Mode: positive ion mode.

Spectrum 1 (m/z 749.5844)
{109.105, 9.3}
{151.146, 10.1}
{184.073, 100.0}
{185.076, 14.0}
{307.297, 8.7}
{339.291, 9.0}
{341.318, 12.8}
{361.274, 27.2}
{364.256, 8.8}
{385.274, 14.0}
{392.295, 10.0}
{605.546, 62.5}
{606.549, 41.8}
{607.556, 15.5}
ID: Not annotated. Retention 14.3 min.

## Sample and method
Species: Mus musculus
Mass spectrometer: maXis
Preparation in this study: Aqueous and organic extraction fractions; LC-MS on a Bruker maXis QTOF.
This injection: extract: aqueous
Title: Mouse dataset
